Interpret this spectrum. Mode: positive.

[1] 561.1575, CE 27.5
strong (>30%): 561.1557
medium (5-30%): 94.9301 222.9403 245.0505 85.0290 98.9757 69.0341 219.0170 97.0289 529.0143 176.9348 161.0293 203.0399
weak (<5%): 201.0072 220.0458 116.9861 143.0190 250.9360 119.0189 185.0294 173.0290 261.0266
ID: Best ion formula, uncertain: C25H30NaO13+. The call may need more than this one scan.
